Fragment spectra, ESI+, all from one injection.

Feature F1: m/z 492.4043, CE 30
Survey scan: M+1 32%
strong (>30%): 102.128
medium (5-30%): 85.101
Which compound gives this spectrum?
Best ion formula, uncertain: C30H54NO4+. Eluted at 21.5 min.

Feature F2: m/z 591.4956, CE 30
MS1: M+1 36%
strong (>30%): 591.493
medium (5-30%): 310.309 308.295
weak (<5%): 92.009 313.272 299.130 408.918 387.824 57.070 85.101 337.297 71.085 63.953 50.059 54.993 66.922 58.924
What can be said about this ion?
Ion formula C35H68NaO5+; adduct and structure open. This ion alone may not settle the call. Eluted at 21.5 min.

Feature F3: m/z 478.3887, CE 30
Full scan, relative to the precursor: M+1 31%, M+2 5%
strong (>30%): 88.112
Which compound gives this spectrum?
Best ion formula, uncertain: C29H52NO4+. Eluted at 21.6 min.

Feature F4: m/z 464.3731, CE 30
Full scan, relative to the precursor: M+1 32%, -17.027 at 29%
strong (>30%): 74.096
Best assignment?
Best ion formula, uncertain: C28H50NO4+. Eluted at 21.6 min.

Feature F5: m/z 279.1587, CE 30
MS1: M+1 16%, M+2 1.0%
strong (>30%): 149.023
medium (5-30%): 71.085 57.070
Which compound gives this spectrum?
Fragment formulas: 149.023 C8H5O3+, 71.085 C5H11+, 57.070 C4H9+. Tentatively MEHP, CCCCC(CC)COC(=O)c1ccccc1C(=O)O (C16H22O4, [M+H]+). Eluted at 21.6 min.
Structure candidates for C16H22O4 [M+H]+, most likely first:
  0.66 MEHP, CCCCC(CC)COC(=O)c1ccccc1C(=O)O
  0.04 Octyl hydrogen phthalate, CCCCCCCCOC(=O)c1ccccc1C(=O)O
  0.30 not listed

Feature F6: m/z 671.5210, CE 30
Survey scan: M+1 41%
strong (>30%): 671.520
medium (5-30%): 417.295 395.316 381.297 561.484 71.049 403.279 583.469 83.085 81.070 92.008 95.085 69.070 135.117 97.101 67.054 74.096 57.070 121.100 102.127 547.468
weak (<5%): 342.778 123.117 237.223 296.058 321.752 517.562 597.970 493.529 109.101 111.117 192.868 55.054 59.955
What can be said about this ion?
Best ion formula, uncertain: C40H72NaO6+. Eluted at 21.6 min.

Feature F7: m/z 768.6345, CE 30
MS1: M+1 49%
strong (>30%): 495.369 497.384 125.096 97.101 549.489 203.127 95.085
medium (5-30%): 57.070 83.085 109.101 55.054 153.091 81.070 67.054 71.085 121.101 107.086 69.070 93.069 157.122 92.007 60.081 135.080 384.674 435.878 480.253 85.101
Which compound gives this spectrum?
Small ions: 125.096 C8H13O+, 97.101 C7H13+, 95.085 C7H11+, 83.085 C6H11+, 57.070 C4H9+. No formula scored well. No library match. Eluted at 21.6 min.

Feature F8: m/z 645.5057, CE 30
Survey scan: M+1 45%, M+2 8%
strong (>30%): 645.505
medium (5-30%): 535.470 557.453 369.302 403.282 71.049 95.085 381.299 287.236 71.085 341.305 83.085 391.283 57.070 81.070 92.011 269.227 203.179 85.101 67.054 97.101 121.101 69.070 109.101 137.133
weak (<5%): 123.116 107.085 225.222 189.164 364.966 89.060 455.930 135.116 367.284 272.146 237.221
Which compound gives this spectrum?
Best ion formula, uncertain: C38H70NaO6+. Eluted at 21.6 min.

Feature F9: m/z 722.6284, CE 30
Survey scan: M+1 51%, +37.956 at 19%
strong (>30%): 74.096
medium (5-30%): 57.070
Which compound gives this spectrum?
Best ion formula, uncertain: C44H84NO6+. This ion alone may not settle the call. Eluted at 21.6 min.

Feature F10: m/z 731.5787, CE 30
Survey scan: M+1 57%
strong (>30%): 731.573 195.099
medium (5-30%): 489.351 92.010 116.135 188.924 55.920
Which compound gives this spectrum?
Best ion formula, uncertain: C43H80NaO7+. Eluted at 21.6 min.

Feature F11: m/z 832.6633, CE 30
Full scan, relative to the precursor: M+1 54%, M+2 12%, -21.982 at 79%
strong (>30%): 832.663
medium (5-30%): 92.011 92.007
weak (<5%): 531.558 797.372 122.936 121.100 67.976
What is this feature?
Ion formula C48H91NNaO8+; adduct and structure open. This ion alone may not settle the call. Eluted at 21.6 min.

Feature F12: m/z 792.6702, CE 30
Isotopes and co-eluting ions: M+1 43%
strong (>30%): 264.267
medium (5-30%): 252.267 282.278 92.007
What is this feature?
Main product ions: 282.278 C18H36NO+, 264.267 C18H34N+, 252.267 C17H34N+. Probably HexCer 42:2;O2, C48H91NO8, as [M+H-H2O]+. Eluted at 21.6 min.

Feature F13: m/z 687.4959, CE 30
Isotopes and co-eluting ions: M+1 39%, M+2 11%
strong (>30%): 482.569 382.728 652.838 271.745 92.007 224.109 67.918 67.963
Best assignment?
Ion formula C40H72KO6+; adduct and structure open. This ion alone may not settle the call. Some main peaks are unassigned, so the spectrum may be mixed. Eluted at 21.6 min.

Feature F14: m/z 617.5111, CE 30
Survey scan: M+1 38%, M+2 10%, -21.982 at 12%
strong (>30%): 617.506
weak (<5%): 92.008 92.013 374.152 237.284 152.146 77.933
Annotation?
Ion formula C37H70NaO5+; adduct and structure open. This ion alone may not settle the call. Eluted at 21.6 min.

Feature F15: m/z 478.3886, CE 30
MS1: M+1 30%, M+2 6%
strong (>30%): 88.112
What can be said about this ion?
Best ion formula, uncertain: C29H52NO4+. Eluted at 21.7 min.

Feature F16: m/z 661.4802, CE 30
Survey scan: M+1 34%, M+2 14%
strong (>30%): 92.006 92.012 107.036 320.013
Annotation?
Ion formula C38H70KO6+; adduct and structure open. This ion alone may not settle the call. Some main peaks are unassigned, so the spectrum may be mixed. Eluted at 21.7 min.

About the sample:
Organism or sample type: Mus musculus
Acquired on: Thermo Q Exactive Orbitrap
This injection: genotype: wild type; treatment: even-chain fatty acid mix (FA 16:0, FA 16:1(9Z)); material: differentiated adipocytes (cultured cells); time: 96 h; dose: 100 uM; strain: 3T3-L1
Title: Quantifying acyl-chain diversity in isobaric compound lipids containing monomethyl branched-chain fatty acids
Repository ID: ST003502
